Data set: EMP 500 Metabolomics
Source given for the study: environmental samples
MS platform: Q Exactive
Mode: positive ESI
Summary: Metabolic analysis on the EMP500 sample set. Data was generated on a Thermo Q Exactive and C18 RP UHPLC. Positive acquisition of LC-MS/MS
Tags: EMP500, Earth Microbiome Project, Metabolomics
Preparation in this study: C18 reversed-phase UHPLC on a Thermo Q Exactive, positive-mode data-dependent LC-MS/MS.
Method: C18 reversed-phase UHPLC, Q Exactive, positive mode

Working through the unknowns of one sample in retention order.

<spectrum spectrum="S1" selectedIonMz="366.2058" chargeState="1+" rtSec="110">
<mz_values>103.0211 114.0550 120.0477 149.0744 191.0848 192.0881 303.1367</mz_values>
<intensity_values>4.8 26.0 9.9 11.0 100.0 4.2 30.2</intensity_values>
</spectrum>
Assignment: Tentative formulas, best first: C15H32N3O5S+ (score 0.55, explains 89%). The first would be C15H31N3O5S as [M+H]+. If C15H32N3O5S+: peaks explained: 303.1367 C13H23N2O4S+, 149.0744 C5H13N2OS+, 120.0477 C4H10NOS+, 114.0550 C5H8NO2+, 103.0211 C4H7OS+. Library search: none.

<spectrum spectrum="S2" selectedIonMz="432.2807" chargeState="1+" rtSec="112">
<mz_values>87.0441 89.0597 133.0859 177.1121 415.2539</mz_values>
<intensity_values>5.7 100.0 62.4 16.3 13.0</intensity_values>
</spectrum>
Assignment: [M+NH4]+ of C18H38O10, probably Nonaethylene glycol, OCCOCCOCCOCCOCCOCCOCCOCCOCCO.
Chance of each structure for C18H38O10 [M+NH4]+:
Nonaethylene glycol, OCCOCCOCCOCCOCCOCCOCCOCCOCCO (0.88)
other (0.12)
Assigned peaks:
415.2539 = C18H39O10+ (NH3 lost)
177.1121 = C8H17O4+
133.0859 = C6H13O3+
89.0597 = C4H9O2+
87.0441 = C4H7O2+

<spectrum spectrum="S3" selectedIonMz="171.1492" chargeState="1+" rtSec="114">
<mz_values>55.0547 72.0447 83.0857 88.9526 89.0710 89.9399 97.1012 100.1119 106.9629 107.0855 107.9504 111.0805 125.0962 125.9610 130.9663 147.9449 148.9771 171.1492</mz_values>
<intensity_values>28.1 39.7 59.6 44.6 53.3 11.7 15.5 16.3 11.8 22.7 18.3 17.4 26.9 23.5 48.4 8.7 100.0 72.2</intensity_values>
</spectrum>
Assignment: Tentative composition C9H19N2O+.
Chance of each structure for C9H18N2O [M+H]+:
1-Cyclohexyl-3-ethylurea, CCNC(=O)NC1CCCCC1 (0.23)
other (0.77)
Assigned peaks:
171.1492 = C9H19N2O+ precursor
125.0962 = C8H13O+ (CH6N2 lost)
111.0805 = C7H11O+ (C2H8N2 lost)
107.0855 = C8H11+ (CH8N2O lost)
100.1119 = C6H14N+ (C3H5NO lost)
97.1012 = C7H13+ (C2H6N2O lost)
89.0710 = C3H9N2O+ (C6H10 lost)
83.0857 = C6H11+ (C3H8N2O lost)
72.0447 = C3H6NO+ (C6H13N lost)
55.0547 = C4H7+

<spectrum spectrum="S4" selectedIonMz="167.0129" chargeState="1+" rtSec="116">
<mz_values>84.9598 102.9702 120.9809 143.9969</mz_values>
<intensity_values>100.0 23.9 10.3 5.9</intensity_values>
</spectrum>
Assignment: Likely inorganic or metal-containing ion.

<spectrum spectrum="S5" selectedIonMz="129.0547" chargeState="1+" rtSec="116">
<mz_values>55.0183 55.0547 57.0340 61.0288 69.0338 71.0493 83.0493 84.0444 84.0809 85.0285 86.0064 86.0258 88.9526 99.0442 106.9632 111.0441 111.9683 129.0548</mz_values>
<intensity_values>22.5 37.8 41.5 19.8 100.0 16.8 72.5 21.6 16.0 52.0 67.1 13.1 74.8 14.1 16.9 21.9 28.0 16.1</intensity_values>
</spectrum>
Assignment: Losses from the precursor: H2O to 111.0441, CH2O2 to 83.0493, C2H4O2 to 69.0338, C2H2O3 to 55.0547. Low-mass fragments fit 99.0442 C5H7O2+, 85.0285 C4H5O2+, 84.0444 C4H6NO+, 83.0493 C5H7O+, 71.0493 C4H7O+, 69.0338 C4H5O+, 61.0288 C2H5O2+, 57.0340 C3H5O+, 55.0547 C4H7+, 55.0183 C3H3O+. Formula: undetermined. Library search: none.

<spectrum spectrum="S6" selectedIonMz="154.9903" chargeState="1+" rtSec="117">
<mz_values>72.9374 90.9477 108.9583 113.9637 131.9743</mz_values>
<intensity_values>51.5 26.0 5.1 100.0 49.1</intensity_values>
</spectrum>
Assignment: Likely inorganic or metal-containing ion.

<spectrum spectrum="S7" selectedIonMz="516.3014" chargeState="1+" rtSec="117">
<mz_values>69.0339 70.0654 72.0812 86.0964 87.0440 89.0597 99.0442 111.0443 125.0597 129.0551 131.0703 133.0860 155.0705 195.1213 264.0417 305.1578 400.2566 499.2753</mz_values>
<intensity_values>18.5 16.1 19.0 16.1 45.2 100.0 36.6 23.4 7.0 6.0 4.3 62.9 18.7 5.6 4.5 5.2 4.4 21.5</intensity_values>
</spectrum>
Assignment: Tentative composition C22H46NO12+.
Chance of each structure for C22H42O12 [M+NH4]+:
OCCOCCOCCOCCOC1COC2C(OCCOCCOCCOCCO)COC12 (0.28)
O=C(CCCCC(=O)OCCOCCOCCOCCO)OCCOCCOCCOCCO (0.06)
OCCOCCOCCOCCOCCOC1COC2C(OCCOCCOCCO)COC12 (in silico) (0.03)
other (0.63)
Assigned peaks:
499.2753 = C22H43O12+ (NH3 lost)
155.0705 = C8H11O3+
133.0860 = C6H13O3+
131.0703 = C6H11O3+
129.0551 = C6H9O3+
125.0597 = C7H9O2+
111.0443 = C6H7O2+
99.0442 = C5H7O2+
89.0597 = C4H9O2+
87.0440 = C4H7O2+
69.0339 = C4H5O+

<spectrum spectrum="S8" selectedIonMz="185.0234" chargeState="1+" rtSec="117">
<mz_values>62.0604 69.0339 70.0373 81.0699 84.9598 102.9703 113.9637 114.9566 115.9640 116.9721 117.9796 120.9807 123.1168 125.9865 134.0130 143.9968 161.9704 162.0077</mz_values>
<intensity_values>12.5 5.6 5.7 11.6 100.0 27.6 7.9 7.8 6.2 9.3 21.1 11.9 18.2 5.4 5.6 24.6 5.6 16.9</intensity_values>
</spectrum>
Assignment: Likely inorganic or metal-containing ion.

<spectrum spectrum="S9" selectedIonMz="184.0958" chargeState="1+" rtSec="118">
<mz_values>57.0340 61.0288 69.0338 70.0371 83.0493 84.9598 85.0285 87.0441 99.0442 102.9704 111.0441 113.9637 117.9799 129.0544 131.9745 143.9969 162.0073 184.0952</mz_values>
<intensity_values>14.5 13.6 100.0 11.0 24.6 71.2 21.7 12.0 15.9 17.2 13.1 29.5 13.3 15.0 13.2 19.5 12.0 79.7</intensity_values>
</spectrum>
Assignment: Tentative composition C9H14NO3+. A better scan would help confirm this.
Assigned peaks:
184.0952 = C9H14NO3+ precursor
129.0544 = C6H9O3+ (C3H5N lost)
111.0441 = C6H7O2+ (C3H7NO lost)
99.0442 = C5H7O2+ (C4H7NO lost)
87.0441 = C4H7O2+ (C5H7NO lost)
85.0285 = C4H5O2+ (C5H9NO lost)
83.0493 = C5H7O+
69.0338 = C4H5O+
61.0288 = C2H5O2+
57.0340 = C3H5O+

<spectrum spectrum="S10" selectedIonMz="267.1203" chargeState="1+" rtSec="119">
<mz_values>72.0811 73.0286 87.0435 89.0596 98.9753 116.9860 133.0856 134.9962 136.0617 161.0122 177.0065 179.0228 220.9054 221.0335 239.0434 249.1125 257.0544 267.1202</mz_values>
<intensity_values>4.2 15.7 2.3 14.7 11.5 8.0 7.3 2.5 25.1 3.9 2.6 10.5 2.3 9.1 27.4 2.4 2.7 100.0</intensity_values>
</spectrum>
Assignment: Tentative composition C12H20NaO5+. A better scan would help confirm this.

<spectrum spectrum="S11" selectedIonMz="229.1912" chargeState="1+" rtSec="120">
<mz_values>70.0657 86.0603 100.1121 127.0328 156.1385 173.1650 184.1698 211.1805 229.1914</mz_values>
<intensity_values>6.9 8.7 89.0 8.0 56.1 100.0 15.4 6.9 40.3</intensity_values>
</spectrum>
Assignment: [M+H]+ of C12H24N2O2, probably N-[6-(propanoylamino)hexyl]propanamide, CCC(=O)NCCCCCCNC(=O)CC.
Chance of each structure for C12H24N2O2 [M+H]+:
N-[6-(propanoylamino)hexyl]propanamide, CCC(=O)NCCCCCCNC(=O)CC (0.73)
other (0.27)
Assigned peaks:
229.1914 = C12H25N2O2+ precursor
211.1805 = C12H23N2O+ (H2O lost)
184.1698 = C11H22NO+ (CH3NO lost)
173.1650 = C9H21N2O+ (C3H4O lost)
156.1385 = C9H18NO+ (C3H7NO lost)
100.1121 = C6H14N+
86.0603 = C4H8NO+
70.0657 = C4H8N+

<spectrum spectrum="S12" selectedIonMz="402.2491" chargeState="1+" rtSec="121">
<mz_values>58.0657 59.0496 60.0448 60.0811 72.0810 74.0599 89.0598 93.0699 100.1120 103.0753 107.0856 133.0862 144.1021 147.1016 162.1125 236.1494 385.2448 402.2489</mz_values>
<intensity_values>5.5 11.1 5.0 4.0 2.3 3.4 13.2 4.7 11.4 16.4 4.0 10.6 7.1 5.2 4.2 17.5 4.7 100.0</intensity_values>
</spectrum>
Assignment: Tentative composition C20H36NO7+. A better scan would help confirm this.
Assigned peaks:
402.2489 = C20H36NO7+ precursor
385.2448 = C20H35NO6+•
236.1494 = C10H22NO5+
162.1125 = C7H16NO3+
147.1016 = C7H15O3+
144.1021 = C7H14NO2+
133.0862 = C6H13O3+
107.0856 = C8H11+
103.0753 = C5H11O2+
100.1120 = C6H14N+
93.0699 = C7H9+
89.0598 = C4H9O2+
74.0599 = C3H8NO+
72.0810 = C4H10N+
60.0811 = C3H10N+
60.0448 = C2H6NO+
59.0496 = C3H7O+
58.0657 = C3H8N+

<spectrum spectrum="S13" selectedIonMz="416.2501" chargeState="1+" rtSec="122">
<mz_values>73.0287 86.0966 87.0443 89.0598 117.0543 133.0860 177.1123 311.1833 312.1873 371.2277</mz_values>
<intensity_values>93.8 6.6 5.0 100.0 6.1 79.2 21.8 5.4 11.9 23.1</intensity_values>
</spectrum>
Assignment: Likely formula C17H34O10 ([M+NH4]+, ion C17H38NO10+).
Chance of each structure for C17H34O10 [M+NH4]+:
O=COCCOCCOCCOCCOCCOCCOCCOCCO (in silico) (0.21)
other (0.79)
Assigned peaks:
371.2277 = C16H35O9+ (CH3NO lost)
177.1123 = C8H17O4+
133.0860 = C6H13O3+
117.0543 = C5H9O3+
89.0598 = C4H9O2+
87.0443 = C4H7O2+
73.0287 = C3H5O2+

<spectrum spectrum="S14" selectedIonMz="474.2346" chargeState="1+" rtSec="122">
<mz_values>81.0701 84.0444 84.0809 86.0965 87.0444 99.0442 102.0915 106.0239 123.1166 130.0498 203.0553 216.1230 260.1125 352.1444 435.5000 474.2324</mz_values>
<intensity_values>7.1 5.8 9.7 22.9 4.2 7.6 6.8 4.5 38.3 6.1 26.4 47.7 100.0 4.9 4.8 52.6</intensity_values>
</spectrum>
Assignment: Tentative composition C22H36NO10+.
Assigned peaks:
474.2324 = C22H36NO10+ precursor
260.1125 = C11H18NO6+
216.1230 = C10H18NO4+
203.0553 = C8H11O6+
130.0498 = C5H8NO3+
123.1166 = C9H15+
102.0915 = C5H12NO+
99.0442 = C5H7O2+
87.0444 = C4H7O2+
86.0965 = C5H12N+
84.0809 = C5H10N+
84.0444 = C4H6NO+
81.0701 = C6H9+

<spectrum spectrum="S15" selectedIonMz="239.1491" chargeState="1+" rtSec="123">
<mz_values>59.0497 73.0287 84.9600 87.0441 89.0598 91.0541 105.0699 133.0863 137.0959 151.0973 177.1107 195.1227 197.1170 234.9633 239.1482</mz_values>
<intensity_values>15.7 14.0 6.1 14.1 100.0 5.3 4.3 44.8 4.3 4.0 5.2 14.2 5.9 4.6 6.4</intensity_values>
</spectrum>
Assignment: [M+H]+ of C10H22O6, probably pentaethylene glycol, OCCOCCOCCOCCOCCO. Class: Organooxygen compounds.
Chance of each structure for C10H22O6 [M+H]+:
pentaethylene glycol, OCCOCCOCCOCCOCCO (0.79)
other (0.21)
Assigned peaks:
239.1482 = C10H23O6+ precursor
195.1227 = C8H19O5+ (C2H4O lost)
151.0973 = C6H15O4+ (C4H8O2 lost)
137.0959 = C9H13O+
133.0863 = C6H13O3+
105.0699 = C8H9+
91.0541 = C7H7+
89.0598 = C4H9O2+
87.0441 = C4H7O2+
73.0287 = C3H5O2+
59.0497 = C3H7O+

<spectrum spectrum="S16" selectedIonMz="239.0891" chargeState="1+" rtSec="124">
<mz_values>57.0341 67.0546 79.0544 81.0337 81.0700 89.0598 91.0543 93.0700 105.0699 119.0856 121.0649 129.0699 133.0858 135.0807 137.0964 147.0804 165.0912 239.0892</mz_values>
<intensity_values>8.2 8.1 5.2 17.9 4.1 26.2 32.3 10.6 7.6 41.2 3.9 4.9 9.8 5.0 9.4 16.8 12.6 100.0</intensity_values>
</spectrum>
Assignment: Tentative composition C10H16NaO5+. This ion alone may not settle the call.
Assigned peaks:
239.0892 = C10H16NaO5+ precursor
165.0912 = C10H13O2+ (H3NaO3 lost)
147.0804 = C10H11O+ (H5NaO4 lost)
137.0964 = C9H13O+
135.0807 = C9H11O+
133.0858 = C6H13O3+
129.0699 = C10H9+
121.0649 = C8H9O+
119.0856 = C9H11+
105.0699 = C8H9+
93.0700 = C7H9+
91.0543 = C7H7+
89.0598 = C4H9O2+
81.0700 = C6H9+
81.0337 = C5H5O+
79.0544 = C6H7+
67.0546 = C5H7+
57.0341 = C3H5O+

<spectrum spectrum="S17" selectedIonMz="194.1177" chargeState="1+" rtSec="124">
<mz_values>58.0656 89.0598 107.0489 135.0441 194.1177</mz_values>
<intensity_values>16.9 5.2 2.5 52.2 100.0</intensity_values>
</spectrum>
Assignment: Likely formula C11H16NO2 ([M]+, ion C11H16NO2+).
Chance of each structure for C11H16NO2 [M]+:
(4-carboxyphenyl)methyl-trimethylazanium, C[N+](C)(C)Cc1ccc(C(=O)O)cc1 (0.57)
(3-carboxyphenyl)methyl-trimethylazanium, C[N+](C)(C)Cc1cccc(C(=O)O)c1 (0.06)
other (0.37)
Assigned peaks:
194.1177 = C11H16NO2+ precursor
135.0441 = C8H7O2+ (C3H9N lost)
107.0489 = C7H7O+ (C4H9NO lost)
58.0656 = C3H8N+

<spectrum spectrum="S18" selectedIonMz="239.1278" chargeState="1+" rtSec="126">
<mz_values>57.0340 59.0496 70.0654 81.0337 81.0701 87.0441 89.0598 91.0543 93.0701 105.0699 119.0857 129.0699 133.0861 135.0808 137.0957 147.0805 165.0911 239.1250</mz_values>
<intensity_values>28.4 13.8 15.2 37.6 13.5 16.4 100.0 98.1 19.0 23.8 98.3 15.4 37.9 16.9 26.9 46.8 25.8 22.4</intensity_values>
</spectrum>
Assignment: Losses from the precursor: C6H10O4 to 93.0701. Low-mass fragments fit 135.0808 C9H11O+, 133.0861 C6H13O3+, 119.0857 C9H11+, 105.0699 C8H9+, 93.0701 C7H9+, 91.0543 C7H7+, 89.0598 C4H9O2+, 87.0441 C4H7O2+, 81.0701 C6H9+, 81.0337 C5H5O+, 70.0654 C4H8N+, 59.0496 C3H7O+, 57.0340 C3H5O+. Formula: undetermined. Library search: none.

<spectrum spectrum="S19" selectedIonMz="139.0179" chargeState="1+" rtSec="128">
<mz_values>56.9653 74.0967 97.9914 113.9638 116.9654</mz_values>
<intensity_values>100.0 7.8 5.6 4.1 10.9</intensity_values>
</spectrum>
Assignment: Likely inorganic or metal-containing ion.

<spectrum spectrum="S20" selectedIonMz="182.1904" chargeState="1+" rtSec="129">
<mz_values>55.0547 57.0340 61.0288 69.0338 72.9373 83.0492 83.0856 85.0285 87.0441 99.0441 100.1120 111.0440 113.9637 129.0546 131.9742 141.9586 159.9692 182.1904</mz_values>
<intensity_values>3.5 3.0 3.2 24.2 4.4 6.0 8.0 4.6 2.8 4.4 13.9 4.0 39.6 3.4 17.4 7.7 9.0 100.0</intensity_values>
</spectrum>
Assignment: Tentative composition C12H24N+.

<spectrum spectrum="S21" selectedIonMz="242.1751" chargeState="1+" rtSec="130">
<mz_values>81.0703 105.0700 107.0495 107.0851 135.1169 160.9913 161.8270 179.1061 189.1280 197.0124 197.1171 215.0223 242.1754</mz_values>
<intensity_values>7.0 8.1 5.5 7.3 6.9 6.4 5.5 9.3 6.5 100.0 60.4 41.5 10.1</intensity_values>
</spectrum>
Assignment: Tentative composition C13H24NO3+. A better scan would help confirm this. Much of the strong signal is not assigned to this ion.

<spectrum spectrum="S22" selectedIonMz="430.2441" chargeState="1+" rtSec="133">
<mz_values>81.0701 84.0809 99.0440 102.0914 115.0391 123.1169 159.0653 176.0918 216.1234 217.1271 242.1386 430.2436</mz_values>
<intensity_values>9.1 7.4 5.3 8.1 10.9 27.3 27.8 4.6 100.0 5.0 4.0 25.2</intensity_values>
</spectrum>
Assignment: [M+H]+ of C21H35NO8, probably COC(=O)CCC(=O)OCCN1C(C)(C)CC(OC(=O)CCC(=O)OC)CC1(C)C. Class: Carboxylic acids and derivatives.
Chance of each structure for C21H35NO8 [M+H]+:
COC(=O)CCC(=O)OCCN1C(C)(C)CC(OC(=O)CCC(=O)OC)CC1(C)C (0.78)
other (0.22)
Assigned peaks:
430.2436 = C21H36NO8+ precursor
242.1386 = C12H20NO4+
216.1234 = C10H18NO4+
176.0918 = C7H14NO4+
159.0653 = C7H11O4+
123.1169 = C9H15+
115.0391 = C5H7O3+
102.0914 = C5H12NO+
99.0440 = C5H7O2+
84.0809 = C5H10N+ tetrahydropyridinium (piperidine type)
81.0701 = C6H9+

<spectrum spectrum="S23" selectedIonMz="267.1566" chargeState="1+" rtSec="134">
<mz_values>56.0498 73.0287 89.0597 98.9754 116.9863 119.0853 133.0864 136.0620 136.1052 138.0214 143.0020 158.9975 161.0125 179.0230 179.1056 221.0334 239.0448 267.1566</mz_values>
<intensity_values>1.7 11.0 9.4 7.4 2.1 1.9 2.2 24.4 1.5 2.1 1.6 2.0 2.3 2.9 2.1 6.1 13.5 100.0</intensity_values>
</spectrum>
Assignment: Tentative composition C13H24NaO4+. A better scan would help confirm this.

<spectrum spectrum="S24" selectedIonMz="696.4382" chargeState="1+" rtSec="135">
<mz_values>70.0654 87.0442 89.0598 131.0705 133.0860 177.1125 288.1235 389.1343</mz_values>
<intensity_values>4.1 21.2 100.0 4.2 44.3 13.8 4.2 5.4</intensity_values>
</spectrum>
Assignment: [M+NH4]+ of C30H62O16, probably HO-PEG15-OH, OCCOCCOCCOCCOCCOCCOCCOCCOCCOCCOCCOCCOCCOCCOCCO.
Chance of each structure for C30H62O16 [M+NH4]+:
HO-PEG15-OH, OCCOCCOCCOCCOCCOCCOCCOCCOCCOCCOCCOCCOCCOCCOCCO (0.88)
other (0.12)
Assigned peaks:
288.1235 = C16H18NO4+
177.1125 = C8H17O4+
133.0860 = C6H13O3+
131.0705 = C6H11O3+
89.0598 = C4H9O2+
87.0442 = C4H7O2+

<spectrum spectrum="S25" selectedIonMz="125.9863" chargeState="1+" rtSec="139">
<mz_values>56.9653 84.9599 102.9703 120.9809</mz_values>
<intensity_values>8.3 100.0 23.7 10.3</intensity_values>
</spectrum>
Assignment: Reads as calcium adduct ion (CaC3H4NO2+).
